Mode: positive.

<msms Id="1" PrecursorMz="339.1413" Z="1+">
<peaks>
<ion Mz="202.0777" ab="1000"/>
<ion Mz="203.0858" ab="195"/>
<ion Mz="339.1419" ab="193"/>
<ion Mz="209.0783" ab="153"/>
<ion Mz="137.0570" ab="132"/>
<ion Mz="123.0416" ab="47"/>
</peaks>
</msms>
Tentative composition C15H24NaO7+. Some main peaks are unassigned, so the spectrum may be mixed. tR 398 s.

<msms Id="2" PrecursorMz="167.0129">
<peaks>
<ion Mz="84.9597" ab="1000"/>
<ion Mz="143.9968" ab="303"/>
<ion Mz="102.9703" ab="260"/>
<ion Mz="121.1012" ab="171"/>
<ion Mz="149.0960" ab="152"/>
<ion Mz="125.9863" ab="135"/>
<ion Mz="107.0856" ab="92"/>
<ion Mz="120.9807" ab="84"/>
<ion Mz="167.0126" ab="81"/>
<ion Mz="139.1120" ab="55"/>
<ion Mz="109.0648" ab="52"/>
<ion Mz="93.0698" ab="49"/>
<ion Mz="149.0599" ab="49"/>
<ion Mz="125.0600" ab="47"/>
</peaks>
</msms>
Reads as inorganic or metal-containing ion. A better scan would help confirm this. Estimated probability 0.78. tR 399 s.

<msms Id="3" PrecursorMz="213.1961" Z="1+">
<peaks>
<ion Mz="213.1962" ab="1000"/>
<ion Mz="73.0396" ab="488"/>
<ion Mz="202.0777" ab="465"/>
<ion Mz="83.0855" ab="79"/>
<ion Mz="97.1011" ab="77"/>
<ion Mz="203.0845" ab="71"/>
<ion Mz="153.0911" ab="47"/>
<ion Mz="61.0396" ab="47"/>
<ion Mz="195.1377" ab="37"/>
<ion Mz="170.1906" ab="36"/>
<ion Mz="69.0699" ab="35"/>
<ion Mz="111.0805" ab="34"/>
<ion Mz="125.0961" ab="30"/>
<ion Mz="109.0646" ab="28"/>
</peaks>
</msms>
C12H25N2O+; most likely C12H24N2O as [M+H]+. No structure assigned. Estimated probability 0.83. tR 399 s.
Candidates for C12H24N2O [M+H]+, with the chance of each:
4,4-ditert-butyl-1,3-diazinan-2-one, CC(C)(C)C1(C(C)(C)C)CCNC(=O)N1 (0.05)
4-ethyl-4-(3-methylpentyl)-1,3-diazinan-2-one, CCC(C)CCC1(CC)CCNC(=O)N1 (0.04)
5,5-bis(2-methylpropyl)-1,3-diazinan-2-one, CC(C)CC1(CC(C)C)CNC(=O)NC1 (0.03)
none of these (0.88)
Peak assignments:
69.0699 = C5H9+
73.0396 = C2H5N2O+
83.0855 = C6H11+
97.1011 = C7H13+
109.0646 = C7H9O+
111.0805 = C7H11O+
125.0961 = C8H13O+
170.1906 = C11H24N+
213.1962 = precursor

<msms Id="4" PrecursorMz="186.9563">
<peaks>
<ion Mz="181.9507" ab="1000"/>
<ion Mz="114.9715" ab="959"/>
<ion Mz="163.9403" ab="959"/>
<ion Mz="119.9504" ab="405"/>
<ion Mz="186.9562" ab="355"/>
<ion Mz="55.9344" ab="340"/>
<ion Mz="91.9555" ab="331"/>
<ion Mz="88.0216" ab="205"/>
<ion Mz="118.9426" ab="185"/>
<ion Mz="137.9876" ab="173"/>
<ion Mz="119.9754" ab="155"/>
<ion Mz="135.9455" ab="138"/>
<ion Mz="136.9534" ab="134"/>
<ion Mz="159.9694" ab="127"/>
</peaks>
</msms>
Reads as inorganic or metal-containing ion. Estimated probability 0.80. tR 399 s.

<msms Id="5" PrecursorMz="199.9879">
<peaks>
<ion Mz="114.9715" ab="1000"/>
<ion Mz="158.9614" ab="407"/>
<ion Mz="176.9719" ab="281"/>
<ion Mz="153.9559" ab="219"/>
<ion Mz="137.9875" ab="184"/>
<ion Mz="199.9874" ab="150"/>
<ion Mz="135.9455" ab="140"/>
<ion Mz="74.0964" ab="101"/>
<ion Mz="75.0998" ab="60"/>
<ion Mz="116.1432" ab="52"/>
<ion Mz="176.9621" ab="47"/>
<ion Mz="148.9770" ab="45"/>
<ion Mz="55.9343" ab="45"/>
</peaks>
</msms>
Reads as inorganic or metal-containing ion. Estimated probability 0.80. tR 400 s.

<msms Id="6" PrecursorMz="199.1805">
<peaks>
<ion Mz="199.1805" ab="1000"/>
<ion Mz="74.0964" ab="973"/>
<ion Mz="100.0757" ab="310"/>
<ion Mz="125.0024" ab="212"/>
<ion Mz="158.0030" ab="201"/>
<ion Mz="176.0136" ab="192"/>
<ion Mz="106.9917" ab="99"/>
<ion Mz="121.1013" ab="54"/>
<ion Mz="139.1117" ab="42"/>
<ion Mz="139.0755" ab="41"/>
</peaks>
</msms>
Tentatively 3-cyclohexyl-1,1-diethylurea, CCN(CC)C(=O)NC1CCCCC1 or a related isomer (C11H22N2O, [M+H]+). Likely class: Organic carbonic acids and derivatives. Estimated probability 0.50. tR 401 s.
Candidates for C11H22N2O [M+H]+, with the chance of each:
3-cyclohexyl-1,1-diethylurea, CCN(CC)C(=O)NC1CCCCC1 (0.47)
none of these (0.53)
Peak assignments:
74.0964 = C4H12N+
100.0757 = C5H10NO+
121.1013 = C9H13+
139.1117 = C9H15O+
199.1805 = precursor

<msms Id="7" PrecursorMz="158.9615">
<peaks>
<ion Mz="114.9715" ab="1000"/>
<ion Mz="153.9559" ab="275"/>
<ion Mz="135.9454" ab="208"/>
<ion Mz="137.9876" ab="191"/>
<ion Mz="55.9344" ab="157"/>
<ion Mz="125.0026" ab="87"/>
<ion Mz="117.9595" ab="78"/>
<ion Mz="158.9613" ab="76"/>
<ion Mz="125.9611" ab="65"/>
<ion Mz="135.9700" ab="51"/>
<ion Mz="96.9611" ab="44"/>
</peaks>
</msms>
Reads as inorganic or metal-containing ion. Estimated probability 0.80. tR 401 s.

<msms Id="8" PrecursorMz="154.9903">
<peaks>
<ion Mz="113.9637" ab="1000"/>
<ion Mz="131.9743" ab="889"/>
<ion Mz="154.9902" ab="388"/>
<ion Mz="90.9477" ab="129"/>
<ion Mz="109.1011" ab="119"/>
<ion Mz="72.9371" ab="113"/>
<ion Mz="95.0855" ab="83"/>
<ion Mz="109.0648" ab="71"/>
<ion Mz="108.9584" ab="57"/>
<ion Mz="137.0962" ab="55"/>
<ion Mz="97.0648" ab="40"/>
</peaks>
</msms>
Reads as iron adduct ion (FeC4H7N2O+). Estimated probability 0.92. tR 402 s.

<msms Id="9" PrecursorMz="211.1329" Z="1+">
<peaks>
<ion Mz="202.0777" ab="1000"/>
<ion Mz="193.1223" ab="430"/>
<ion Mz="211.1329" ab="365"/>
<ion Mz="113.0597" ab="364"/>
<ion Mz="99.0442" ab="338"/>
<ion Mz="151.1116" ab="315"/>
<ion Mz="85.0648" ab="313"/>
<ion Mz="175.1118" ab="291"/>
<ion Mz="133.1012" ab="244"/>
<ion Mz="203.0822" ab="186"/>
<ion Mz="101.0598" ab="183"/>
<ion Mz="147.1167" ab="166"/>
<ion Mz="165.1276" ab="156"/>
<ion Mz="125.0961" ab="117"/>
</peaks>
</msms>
C12H19O3+; most likely C12H18O3 as [M+H]+. No structure assigned. Estimated probability 0.78. tR 402 s.
Peak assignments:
85.0648 = C5H9O+
99.0442 = C5H7O2+
101.0598 = C5H9O2+
113.0597 = C6H9O2+
125.0961 = C8H13O+
133.1012 = C10H13+
147.1167 = C11H15+
151.1116 = C10H15O+
165.1276 = C11H17O+
175.1118 = C12H15O+
193.1223 = C12H17O2+
211.1329 = precursor

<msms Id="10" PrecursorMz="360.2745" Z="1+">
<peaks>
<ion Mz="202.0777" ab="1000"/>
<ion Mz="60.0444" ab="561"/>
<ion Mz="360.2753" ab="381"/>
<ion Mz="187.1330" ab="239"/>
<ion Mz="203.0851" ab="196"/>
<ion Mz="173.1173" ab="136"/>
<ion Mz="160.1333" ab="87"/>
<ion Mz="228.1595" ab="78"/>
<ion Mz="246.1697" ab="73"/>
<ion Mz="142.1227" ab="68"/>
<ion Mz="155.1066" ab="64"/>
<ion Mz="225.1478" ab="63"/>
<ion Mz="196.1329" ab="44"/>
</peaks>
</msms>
Ion formula C19H38NO5+; adduct and structure open. A better scan would help confirm this. tR 403 s.

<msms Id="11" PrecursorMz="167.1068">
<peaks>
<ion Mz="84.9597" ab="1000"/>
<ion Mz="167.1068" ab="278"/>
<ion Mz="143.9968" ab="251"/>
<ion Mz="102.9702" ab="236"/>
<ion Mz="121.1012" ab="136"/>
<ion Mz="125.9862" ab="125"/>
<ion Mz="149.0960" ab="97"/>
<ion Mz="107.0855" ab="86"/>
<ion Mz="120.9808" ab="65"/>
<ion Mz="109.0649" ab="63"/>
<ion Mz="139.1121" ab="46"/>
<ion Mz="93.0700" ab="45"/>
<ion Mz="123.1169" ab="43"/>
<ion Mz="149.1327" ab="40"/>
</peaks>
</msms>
Tentative composition C10H15O2+. Some main peaks are unassigned, so the spectrum may be mixed. tR 403 s.

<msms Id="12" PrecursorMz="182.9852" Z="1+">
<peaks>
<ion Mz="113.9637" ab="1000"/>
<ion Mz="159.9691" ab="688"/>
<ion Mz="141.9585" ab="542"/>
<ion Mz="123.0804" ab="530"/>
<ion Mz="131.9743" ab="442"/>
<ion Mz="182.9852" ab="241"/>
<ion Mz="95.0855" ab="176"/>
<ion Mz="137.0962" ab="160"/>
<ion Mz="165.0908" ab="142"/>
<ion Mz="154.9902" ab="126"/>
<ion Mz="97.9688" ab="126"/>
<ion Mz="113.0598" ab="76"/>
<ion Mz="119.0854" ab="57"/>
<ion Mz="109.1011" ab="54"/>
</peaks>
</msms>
Mass differences fit CO to 154.9902. Formula: undetermined. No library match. tR 404 s.

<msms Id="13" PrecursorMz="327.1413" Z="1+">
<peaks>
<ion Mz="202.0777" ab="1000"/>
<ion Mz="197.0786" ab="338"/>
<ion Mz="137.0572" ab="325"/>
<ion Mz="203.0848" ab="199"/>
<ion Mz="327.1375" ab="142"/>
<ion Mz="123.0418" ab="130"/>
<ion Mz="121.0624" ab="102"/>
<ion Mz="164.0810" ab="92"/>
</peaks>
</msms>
Tentative composition C14H24NaO7+. tR 404 s.

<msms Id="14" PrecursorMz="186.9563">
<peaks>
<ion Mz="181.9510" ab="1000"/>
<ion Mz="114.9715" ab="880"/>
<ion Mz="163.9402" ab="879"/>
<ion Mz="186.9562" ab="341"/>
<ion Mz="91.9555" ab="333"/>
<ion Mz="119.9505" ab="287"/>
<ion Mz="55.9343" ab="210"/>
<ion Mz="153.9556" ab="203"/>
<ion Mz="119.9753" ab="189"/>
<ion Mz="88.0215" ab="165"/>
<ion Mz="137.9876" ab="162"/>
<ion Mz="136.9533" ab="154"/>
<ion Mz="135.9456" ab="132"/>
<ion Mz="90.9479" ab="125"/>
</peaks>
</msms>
Reads as inorganic or metal-containing ion. Estimated probability 0.80. tR 405 s.

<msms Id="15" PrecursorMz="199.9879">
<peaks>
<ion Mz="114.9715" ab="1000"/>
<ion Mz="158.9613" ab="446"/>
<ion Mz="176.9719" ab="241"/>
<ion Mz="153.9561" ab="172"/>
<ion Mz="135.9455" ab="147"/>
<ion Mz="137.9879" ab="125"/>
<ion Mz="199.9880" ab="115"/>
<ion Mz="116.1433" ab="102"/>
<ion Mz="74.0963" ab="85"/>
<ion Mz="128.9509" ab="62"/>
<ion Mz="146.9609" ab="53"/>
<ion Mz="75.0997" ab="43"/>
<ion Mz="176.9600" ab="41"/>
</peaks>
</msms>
Reads as inorganic or metal-containing ion. Estimated probability 0.80. tR 406 s.

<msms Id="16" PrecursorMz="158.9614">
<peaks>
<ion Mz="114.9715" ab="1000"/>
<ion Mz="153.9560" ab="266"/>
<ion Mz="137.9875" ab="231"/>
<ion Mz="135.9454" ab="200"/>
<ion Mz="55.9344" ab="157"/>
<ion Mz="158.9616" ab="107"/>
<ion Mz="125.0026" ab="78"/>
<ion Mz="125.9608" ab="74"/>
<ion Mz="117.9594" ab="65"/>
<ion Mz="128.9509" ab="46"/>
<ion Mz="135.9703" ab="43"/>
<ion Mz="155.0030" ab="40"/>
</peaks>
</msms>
Reads as inorganic or metal-containing ion. Estimated probability 0.80. tR 407 s.

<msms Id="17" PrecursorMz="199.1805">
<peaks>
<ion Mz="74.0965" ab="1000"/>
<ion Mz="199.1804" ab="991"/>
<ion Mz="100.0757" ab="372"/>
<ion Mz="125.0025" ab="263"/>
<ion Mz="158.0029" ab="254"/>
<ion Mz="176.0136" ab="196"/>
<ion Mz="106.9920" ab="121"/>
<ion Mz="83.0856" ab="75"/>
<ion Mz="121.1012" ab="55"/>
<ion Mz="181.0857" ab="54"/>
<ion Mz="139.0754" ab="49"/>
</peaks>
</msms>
Tentatively 3-cyclohexyl-1,1-diethylurea, CCN(CC)C(=O)NC1CCCCC1 or a related isomer (C11H22N2O, [M+H]+). Estimated probability 0.50. tR 407 s.
Candidates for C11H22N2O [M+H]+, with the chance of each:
3-cyclohexyl-1,1-diethylurea, CCN(CC)C(=O)NC1CCCCC1 (0.47)
none of these (0.53)
Peak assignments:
74.0965 = C4H12N+
83.0856 = C6H11+
100.0757 = C5H10NO+
121.1012 = C9H13+
199.1804 = precursor

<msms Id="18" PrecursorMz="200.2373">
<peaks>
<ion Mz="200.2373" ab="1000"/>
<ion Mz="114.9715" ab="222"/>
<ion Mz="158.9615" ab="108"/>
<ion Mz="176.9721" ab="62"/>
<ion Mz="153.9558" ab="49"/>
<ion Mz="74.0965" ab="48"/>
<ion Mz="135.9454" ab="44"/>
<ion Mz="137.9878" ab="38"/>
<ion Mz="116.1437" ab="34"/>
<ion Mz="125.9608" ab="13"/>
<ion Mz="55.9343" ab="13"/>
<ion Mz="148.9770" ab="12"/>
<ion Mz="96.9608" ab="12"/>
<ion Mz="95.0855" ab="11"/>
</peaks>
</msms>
Tentative composition C13H30N+. This spectrum alone may not be enough to confirm it. tR 407 s.

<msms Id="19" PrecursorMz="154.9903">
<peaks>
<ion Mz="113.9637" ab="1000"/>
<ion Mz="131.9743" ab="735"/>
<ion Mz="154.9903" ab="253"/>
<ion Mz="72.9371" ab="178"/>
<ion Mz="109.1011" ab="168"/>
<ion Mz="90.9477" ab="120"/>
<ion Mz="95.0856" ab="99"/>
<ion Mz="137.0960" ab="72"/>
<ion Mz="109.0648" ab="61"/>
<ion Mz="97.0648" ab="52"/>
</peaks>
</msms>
Reads as iron adduct ion (FeC4H7N2O+). Estimated probability 0.92. tR 408 s.

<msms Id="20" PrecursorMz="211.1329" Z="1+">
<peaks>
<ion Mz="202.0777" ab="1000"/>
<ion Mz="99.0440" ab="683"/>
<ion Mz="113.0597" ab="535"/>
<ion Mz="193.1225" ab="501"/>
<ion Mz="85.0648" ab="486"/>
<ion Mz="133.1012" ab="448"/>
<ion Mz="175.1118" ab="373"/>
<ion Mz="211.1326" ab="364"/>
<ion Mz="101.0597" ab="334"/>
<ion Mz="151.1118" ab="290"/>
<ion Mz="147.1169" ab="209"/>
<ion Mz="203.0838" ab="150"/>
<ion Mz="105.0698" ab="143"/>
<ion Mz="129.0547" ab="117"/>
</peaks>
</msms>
C12H19O3+; most likely C12H18O3 as [M+H]+. No structure assigned. Estimated probability 0.78. tR 408 s.
Peak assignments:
85.0648 = C5H9O+
99.0440 = C5H7O2+
101.0597 = C5H9O2+
105.0698 = C8H9+
113.0597 = C6H9O2+
129.0547 = C6H9O3+
133.1012 = C10H13+
147.1169 = C11H15+
151.1118 = C10H15O+
175.1118 = C12H15O+
193.1225 = C12H17O2+
211.1326 = precursor

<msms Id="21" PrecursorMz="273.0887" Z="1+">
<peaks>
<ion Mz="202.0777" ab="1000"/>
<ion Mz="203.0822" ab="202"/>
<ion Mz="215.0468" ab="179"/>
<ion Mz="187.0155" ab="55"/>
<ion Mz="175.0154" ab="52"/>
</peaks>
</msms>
Tentative composition C17H14NaO2+. Estimated probability 0.57. tR 410 s.
Peak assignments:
215.0468 = C14H8NaO+

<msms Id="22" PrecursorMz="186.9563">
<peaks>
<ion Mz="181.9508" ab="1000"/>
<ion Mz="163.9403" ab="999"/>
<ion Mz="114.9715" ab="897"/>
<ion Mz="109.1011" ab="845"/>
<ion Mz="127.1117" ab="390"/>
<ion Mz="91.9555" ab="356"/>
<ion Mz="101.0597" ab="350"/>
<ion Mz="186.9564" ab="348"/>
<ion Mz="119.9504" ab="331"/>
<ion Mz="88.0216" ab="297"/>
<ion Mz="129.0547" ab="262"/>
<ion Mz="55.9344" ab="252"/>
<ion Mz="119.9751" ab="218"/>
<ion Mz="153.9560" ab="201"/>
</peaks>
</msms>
Reads as inorganic or metal-containing ion. A better scan would help confirm this. Estimated probability 0.78. tR 411 s.

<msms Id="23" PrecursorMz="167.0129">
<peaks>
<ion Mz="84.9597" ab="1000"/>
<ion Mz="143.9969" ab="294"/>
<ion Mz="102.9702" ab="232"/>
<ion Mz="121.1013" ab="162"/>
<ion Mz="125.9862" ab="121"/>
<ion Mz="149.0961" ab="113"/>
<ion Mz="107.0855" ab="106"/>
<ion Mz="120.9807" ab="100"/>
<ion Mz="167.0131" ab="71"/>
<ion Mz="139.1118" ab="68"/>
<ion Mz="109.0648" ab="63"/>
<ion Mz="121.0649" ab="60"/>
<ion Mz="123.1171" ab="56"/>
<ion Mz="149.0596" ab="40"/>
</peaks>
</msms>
Reads as inorganic or metal-containing ion. A better scan would help confirm this. Estimated probability 0.78. tR 412 s.

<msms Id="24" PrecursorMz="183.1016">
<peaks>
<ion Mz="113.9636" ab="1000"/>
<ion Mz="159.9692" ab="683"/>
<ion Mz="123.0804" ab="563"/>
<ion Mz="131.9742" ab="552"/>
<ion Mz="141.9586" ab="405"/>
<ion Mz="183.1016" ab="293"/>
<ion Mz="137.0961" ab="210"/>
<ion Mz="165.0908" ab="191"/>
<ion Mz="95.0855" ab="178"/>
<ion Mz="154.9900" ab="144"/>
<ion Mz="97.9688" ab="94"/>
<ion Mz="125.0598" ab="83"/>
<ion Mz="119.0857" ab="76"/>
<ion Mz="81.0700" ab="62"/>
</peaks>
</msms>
Ion formula C10H15O3+; adduct and structure open. A better scan would help confirm this. Some main peaks are unassigned, so the spectrum may be mixed. tR 413 s.

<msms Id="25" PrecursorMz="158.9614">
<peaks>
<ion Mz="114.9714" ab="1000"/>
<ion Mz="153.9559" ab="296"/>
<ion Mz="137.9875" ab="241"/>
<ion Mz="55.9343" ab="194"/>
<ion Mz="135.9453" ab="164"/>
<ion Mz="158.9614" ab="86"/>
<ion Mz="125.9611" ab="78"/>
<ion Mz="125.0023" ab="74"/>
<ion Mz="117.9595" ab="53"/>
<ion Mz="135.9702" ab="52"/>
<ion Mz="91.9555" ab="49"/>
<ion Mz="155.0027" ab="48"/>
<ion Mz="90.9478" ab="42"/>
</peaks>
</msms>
Reads as inorganic or metal-containing ion. Estimated probability 0.80. tR 413 s.

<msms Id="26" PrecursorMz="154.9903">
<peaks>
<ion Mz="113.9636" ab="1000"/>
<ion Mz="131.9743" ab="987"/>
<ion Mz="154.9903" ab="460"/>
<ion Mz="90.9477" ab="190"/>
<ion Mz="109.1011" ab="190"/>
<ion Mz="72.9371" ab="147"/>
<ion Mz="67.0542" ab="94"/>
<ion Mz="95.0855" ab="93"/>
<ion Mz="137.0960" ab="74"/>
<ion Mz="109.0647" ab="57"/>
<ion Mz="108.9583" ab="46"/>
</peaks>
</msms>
Reads as iron adduct ion (FeC4H7N2O+). Estimated probability 0.92. tR 414 s.

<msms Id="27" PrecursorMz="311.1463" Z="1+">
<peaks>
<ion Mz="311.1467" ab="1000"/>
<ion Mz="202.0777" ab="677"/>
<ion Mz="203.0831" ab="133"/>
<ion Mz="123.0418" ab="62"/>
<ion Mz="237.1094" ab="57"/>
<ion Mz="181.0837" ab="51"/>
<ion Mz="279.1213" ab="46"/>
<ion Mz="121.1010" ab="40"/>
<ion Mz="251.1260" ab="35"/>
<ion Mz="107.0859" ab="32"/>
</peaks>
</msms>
Tentative composition C14H24NaO6+. Another ion of the same compound would help confirm this. tR 414 s.

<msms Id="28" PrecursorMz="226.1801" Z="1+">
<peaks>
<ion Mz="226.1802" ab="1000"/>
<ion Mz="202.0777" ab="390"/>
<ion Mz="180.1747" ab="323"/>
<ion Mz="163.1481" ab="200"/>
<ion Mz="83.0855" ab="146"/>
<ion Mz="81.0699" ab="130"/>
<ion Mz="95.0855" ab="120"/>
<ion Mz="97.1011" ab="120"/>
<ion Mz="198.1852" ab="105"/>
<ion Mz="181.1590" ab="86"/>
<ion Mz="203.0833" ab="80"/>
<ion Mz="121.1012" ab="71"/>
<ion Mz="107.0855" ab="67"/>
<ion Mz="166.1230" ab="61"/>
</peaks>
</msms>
Ion formula C13H24NO2+; adduct and structure open. Estimated probability 0.99. tR 415 s.
Peak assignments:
81.0699 = C6H9+
83.0855 = C6H11+
95.0855 = C7H11+
97.1011 = C7H13+
107.0855 = C8H11+
121.1012 = C9H13+
163.1481 = C12H19+
166.1230 = C10H16NO+
180.1747 = C12H22N+
181.1590 = C12H21O+
198.1852 = C12H24NO+
226.1802 = precursor

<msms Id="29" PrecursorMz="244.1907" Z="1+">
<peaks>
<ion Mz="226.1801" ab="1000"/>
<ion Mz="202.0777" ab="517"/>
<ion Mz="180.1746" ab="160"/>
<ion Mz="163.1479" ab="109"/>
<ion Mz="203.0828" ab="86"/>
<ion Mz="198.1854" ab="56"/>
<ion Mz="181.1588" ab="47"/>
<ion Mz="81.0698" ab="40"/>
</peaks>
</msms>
C13H26NO3+; most likely C13H25NO3 as [M+H]+. No structure assigned. Estimated probability 0.89. tR 415 s.
Peak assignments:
81.0698 = C6H9+
163.1479 = C12H19+
180.1746 = C12H22N+
181.1588 = C12H21O+
198.1854 = C12H24NO+
226.1801 = C13H24NO2+

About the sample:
Listed for the study as a whole: Synechococcus, environmental samples
MS platform: Orbitrap Exploris 480
Method: Pos mode, MS2, Orbitrap Exploris 480, C18
Material: algal extract only
Project: DOM Interlab Ring Trial LCMS - Lab 26
MassIVE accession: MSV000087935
